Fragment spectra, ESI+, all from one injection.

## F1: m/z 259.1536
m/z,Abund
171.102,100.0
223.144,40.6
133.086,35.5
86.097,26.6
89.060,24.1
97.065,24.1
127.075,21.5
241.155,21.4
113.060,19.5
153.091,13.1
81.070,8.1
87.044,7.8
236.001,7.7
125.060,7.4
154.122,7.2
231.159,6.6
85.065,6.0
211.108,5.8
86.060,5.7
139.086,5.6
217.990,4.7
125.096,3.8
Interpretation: Low-mass fragments fit 171.102 C9H15O3+, 154.122 C9H16NO+, 127.075 C7H11O2+, 125.060 C7H9O2+, 113.060 C6H9O2+, 97.065 C6H9O+, 89.060 C4H9O2+, 87.044 C4H7O2+, 86.097 C5H12N+, 86.060 C4H8NO+, 85.065 C5H9O+, 81.070 C6H9+. RT = 2.4 min

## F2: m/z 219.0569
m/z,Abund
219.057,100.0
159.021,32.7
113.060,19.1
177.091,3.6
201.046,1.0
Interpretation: Best ion formula, uncertain: C12H12O2P+. RT = 2.5 min

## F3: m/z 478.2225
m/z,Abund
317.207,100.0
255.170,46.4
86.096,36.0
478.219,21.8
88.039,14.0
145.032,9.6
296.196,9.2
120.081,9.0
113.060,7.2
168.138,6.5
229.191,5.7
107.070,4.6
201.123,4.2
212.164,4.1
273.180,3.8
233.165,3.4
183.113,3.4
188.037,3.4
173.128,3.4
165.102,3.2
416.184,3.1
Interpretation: Low-mass fragments fit 120.081 C8H10N+, 88.039 C3H6NO2+, 86.096 C5H12N+. RT = 2.6 min

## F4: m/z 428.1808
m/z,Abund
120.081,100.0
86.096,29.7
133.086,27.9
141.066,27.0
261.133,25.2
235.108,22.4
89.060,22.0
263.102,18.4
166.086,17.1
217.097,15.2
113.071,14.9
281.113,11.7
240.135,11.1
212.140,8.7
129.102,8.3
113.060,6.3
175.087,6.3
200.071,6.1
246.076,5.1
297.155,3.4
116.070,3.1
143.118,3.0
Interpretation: Tentative formulas, best first: C22H26N3O6+, score 0.66. The first would be C22H25N3O6 as [M+H]+. If C22H26N3O6+: peaks explained: 281.113 C13H17N2O5+, 263.102 C13H15N2O4+, 261.133 C12H21O6+, 246.076 C13H12NO4+, 240.135 C11H18N3O3+, 235.108 C12H15N2O3+, 217.097 C12H13N2O2+, 212.140 C10H18N3O2+, 200.071 C12H10NO2+, 175.087 C10H11N2O+, 166.086 C9H12NO2+, 141.066 C6H9N2O2+, 129.102 C6H13N2O+, 120.081 C8H10N+, 113.071 C5H9N2O+, 113.060 C6H9O2+, 86.096 C5H12N+. RT = 2.4 min

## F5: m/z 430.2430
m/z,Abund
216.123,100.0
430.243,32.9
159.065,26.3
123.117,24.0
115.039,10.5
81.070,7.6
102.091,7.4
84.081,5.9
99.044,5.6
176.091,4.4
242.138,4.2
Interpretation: [M+H]+ of C21H35NO8, probably COC(=O)CCC(=O)OCCN1C(C)(C)CC(OC(=O)CCC(=O)OC)CC1(C)C. Class: Carboxylic acids and derivatives. RT = 2.4 min.
Peak assignments: m/z 81.070 C6H9+ | m/z 84.081 C5H10N+ tetrahydropyridinium (piperidine type) | m/z 99.044 C5H7O2+ | m/z 102.091 C5H12NO+ | m/z 115.039 C5H7O3+ from *C(=O)CCC(=O)OC | m/z 123.117 C9H15+ | m/z 159.065 C7H11O4+ from *CCOC(=O)CCC(=O)OC | m/z 176.091 C7H14NO4+ | m/z 216.123 C10H18NO4+ | m/z 242.138 C12H20NO4+ | m/z 430.243 C21H36NO8+ precursor
Ranked candidates for C21H35NO8 [M+H]+: COC(=O)CCC(=O)OCCN1C(C)(C)CC(OC(=O)CCC(=O)OC)CC1(C)C: 0.78 | none of these: 0.22

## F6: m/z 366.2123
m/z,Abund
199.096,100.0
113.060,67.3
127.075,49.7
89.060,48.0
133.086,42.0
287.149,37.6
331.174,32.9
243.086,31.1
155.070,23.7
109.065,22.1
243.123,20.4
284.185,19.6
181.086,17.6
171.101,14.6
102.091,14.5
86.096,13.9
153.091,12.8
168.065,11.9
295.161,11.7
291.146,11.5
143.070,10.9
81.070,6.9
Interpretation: Likely formula C16H28O8 ([M+NH4]+, ion C16H32NO8+). This scan alone may not settle the call. RT = 2.6 min.
Peak assignments: m/z 81.070 C6H9+ | m/z 89.060 C4H9O2+ | m/z 109.065 C7H9O+ | m/z 113.060 C6H9O2+ | m/z 127.075 C7H11O2+ | m/z 133.086 C6H13O3+ | m/z 143.070 C7H11O3+ | m/z 153.091 C9H13O2+ | m/z 155.070 C8H11O3+ | m/z 168.065 C8H10NO3+ | m/z 171.101 C9H15O3+ | m/z 181.086 C10H13O3+ | m/z 199.096 C10H15O4+ | m/z 284.185 C15H26NO4+ | m/z 287.149 C14H23O6+ | m/z 331.174 C16H27O7+

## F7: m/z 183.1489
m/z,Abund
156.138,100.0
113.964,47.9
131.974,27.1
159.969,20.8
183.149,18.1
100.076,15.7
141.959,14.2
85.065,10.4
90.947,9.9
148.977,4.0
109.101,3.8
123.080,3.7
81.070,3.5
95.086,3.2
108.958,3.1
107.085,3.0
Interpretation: Likely formula C10H18N2O ([M+H]+, ion C10H19N2O+). This scan alone may not settle the call. RT = 2.7 min.
Peak assignments: m/z 85.065 C5H9O+ | m/z 100.076 C5H10NO+ | m/z 156.138 C9H18NO+ | m/z 183.149 C10H19N2O+ precursor

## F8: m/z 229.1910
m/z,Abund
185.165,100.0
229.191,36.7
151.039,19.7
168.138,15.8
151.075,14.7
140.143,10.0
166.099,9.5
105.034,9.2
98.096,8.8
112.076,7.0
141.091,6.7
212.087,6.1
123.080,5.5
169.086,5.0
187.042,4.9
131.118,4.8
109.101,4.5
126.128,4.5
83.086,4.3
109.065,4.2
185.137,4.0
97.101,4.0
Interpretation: Likely formula C12H24N2O2 ([M+H]+, ion C12H25N2O2+). RT = 2.4 min.
Peak assignments: m/z 83.086 C6H11+ | m/z 98.096 C6H12N+ | m/z 105.034 C7H5O+ | m/z 109.065 C7H9O+ | m/z 109.101 C8H13+ | m/z 112.076 C6H10NO+ | m/z 123.080 C8H11O+ | m/z 126.128 C8H16N+ | m/z 131.118 C6H15N2O+ | m/z 140.143 C9H18N+ | m/z 141.091 C8H13O2+ | m/z 168.138 C10H18NO+ | m/z 185.165 C10H21N2O+ | m/z 229.191 C12H25N2O2+ precursor

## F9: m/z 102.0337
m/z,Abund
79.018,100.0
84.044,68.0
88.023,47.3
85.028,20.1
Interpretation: Unknown. RT = 2.6 min

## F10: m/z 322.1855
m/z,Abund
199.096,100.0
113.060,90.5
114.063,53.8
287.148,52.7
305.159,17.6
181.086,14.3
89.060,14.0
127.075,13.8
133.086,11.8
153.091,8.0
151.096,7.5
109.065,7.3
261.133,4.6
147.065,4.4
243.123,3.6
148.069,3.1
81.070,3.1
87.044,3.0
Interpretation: Likely formula C14H24O7 ([M+NH4]+, ion C14H28NO7+). RT = 2.6 min.
Peak assignments: m/z 89.060 C4H9O2+ | m/z 109.065 C7H9O+ | m/z 113.060 C6H9O2+ | m/z 127.075 C7H11O2+ | m/z 133.086 C6H13O3+ | m/z 147.065 C6H11O4+ | m/z 151.096 C6H15O4+ | m/z 153.091 C9H13O2+ | m/z 261.133 C12H21O6+ | m/z 287.148 C14H23O6+ | m/z 305.159 C14H25O7+

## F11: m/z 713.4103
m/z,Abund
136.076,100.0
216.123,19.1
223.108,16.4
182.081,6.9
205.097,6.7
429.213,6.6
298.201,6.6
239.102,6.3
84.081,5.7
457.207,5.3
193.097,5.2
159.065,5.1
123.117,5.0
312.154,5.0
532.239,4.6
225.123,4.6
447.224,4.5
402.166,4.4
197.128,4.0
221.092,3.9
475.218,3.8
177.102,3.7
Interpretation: Low-mass fragments fit 136.076 C8H10NO+, 84.081 C5H10N+. RT = 2.4 min

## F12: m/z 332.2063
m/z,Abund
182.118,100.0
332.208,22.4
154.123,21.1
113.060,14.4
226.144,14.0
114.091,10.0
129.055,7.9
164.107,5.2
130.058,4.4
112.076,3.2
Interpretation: Best ion formula, uncertain: C16H30NO6+. Another ion of the same compound would help confirm this. RT = 2.4 min.
Peak assignments: m/z 113.060 C6H9O2+ | m/z 114.091 C6H12NO+ | m/z 129.055 C6H9O3+ | m/z 154.123 C9H16NO+ | m/z 164.107 C10H14NO+ | m/z 182.118 C10H16NO2+ | m/z 226.144 C12H20NO3+ | m/z 332.208 C16H30NO6+ precursor

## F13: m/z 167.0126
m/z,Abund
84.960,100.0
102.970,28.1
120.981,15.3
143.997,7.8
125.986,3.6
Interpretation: Likely inorganic or metal-containing ion. RT = 2.6 min

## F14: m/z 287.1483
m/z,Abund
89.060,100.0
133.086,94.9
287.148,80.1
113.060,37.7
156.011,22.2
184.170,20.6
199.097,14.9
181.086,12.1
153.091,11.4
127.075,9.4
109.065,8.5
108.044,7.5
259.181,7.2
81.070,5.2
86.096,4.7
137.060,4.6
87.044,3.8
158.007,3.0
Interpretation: Best ion formula, uncertain: C14H23O6+. This scan alone may not settle the call. RT = 2.6 min.
Peak assignments: m/z 81.070 C6H9+ | m/z 89.060 C4H9O2+ | m/z 109.065 C7H9O+ | m/z 113.060 C6H9O2+ | m/z 127.075 C7H11O2+ | m/z 133.086 C6H13O3+ | m/z 137.060 C8H9O2+ | m/z 153.091 C9H13O2+ | m/z 181.086 C10H13O3+ | m/z 199.097 C10H15O4+ | m/z 287.148 C14H23O6+ precursor

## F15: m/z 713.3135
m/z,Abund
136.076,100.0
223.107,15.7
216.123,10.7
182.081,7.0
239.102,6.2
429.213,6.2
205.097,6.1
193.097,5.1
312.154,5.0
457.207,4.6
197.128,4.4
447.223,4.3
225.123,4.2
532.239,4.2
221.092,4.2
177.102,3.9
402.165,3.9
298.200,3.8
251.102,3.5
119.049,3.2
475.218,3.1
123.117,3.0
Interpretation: Likely formula C34H44N6O11 ([M+H]+, ion C34H45N6O11+). RT = 2.4 min.
Peak assignments: m/z 136.076 C8H10NO+ | m/z 182.081 C9H12NO3+ | m/z 193.097 C10H13N2O2+ | m/z 197.128 C10H17N2O2+ | m/z 205.097 C11H13N2O2+ | m/z 216.123 C10H18NO4+ | m/z 221.092 C11H13N2O3+ | m/z 223.107 C11H15N2O3+ | m/z 225.123 C11H17N2O3+ | m/z 239.102 C11H15N2O4+ | m/z 312.154 C14H22N3O5+ | m/z 532.239 C25H34N5O8+
Ranked candidates for C34H44N6O11 [M+H]+: CC(C)CC(NC(=O)C1CCC(=O)N1)C(=O)NC(CO)C(=O)NC(Cc1ccc(O)cc1)C(=O)NCC(=O)NC(Cc1ccc(O)cc1)C(=O)O (in silico): 0.14 | CCC(C)C(NC(=O)C1CCC(=O)N1)C(=O)NC(CO)C(=O)NC(Cc1ccc(O)cc1)C(=O)NCC(=O)NC(Cc1ccc(O)cc1)C(=O)O (in silico): 0.04 | none of these: 0.82

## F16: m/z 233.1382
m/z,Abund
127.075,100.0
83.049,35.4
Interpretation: Best ion formula, uncertain: C11H21O5+. RT = 2.5 min.
Peak assignments: m/z 83.049 C5H7O+ | m/z 127.075 C7H11O2+
Ranked candidates for C11H20O5 [M+H]+: 2-[2-(2-hydroxyethoxy)ethoxy]ethyl 2-methylbut-2-enoate, CC=C(C)C(=O)OCCOCCOCCO: 0.14 | 2-[2-(2-hydroxyethoxy)ethoxy]ethyl 2-methylidenebutanoate, C=C(CC)C(=O)OCCOCCOCCO: 0.05 | 2-[2-(2-hydroxyethoxy)ethoxy]ethyl 3-methylbut-2-enoate, CC(C)=CC(=O)OCCOCCOCCO: 0.04 | none of these: 0.77

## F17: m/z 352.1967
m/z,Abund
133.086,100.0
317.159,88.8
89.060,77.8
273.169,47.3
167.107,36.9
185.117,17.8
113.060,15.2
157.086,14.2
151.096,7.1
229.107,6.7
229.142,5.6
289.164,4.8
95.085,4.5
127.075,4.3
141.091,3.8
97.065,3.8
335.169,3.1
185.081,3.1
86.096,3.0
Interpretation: Best ion formula, uncertain: C15H30NO8+. RT = 2.5 min.
Peak assignments: m/z 89.060 C4H9O2+ | m/z 95.085 C7H11+ | m/z 113.060 C6H9O2+ | m/z 127.075 C7H11O2+ | m/z 133.086 C6H13O3+ | m/z 151.096 C6H15O4+ | m/z 157.086 C8H13O3+ | m/z 167.107 C10H15O2+ | m/z 185.117 C10H17O3+ | m/z 273.169 C14H25O5+ | m/z 289.164 C14H25O6+ | m/z 317.159 C15H25O7+

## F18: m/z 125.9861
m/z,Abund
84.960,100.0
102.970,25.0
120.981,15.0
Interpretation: Probably not a sample metabolite as such: calcium adduct ion, CaC3H4NO2+. RT = 2.5 min

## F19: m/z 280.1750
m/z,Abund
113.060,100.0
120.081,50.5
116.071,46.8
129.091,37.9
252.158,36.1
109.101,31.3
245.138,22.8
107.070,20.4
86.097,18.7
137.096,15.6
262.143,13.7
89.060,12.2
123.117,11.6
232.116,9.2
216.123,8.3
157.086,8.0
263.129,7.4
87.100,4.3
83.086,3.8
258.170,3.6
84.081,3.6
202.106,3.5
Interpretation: The ion is C12H26NO6+. This scan alone may not settle the call. RT = 2.5 min.
Peak assignments: m/z 89.060 C4H9O2+ | m/z 107.070 C4H11O3+ | m/z 109.101 C8H13+ | m/z 113.060 C6H9O2+ | m/z 123.117 C9H15+ | m/z 129.091 C7H13O2+ | m/z 137.096 C9H13O+ | m/z 216.123 C10H18NO4+ | m/z 245.138 C12H21O5+

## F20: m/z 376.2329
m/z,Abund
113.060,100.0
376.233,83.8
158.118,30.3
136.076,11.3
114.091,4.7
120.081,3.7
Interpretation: Tentative formulas, best first: C18H34NO7+, score 0.85. The first would be C18H33NO7 as [M+H]+. If C18H34NO7+: fragments: 158.118 C8H16NO2+, 136.076 C8H10NO+, 114.091 C6H12NO+, 113.060 C6H9O2+. RT = 2.4 min

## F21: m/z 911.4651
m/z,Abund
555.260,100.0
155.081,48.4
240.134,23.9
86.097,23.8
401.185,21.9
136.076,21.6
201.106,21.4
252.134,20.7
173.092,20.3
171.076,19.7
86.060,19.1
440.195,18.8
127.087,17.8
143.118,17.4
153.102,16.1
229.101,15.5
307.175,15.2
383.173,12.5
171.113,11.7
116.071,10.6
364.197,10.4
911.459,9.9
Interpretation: Low-mass fragments fit 171.076 C7H11N2O3+, 155.081 C7H11N2O2+, 153.102 C8H13N2O+, 143.118 C7H15N2O+, 136.076 C8H10NO+, 127.087 C6H11N2O+, 116.071 C5H10NO2+, 86.097 C5H12N+, 86.060 C4H8NO+. RT = 2.4 min

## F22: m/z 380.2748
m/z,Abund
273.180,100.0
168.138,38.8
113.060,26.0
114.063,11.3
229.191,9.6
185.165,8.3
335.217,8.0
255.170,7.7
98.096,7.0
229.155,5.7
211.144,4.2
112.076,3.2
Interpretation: Low-mass fragments fit 113.060 C6H9O2+, 98.096 C6H12N+. RT = 2.7 min

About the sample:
Organism: Homo sapiens
MS platform: Q Exactive
Material: tooth powder
Clinical group: no disease reported
Method: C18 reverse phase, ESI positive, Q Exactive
Extract: methanol-water (1:1)
Dataset: phase2 1000 teeth
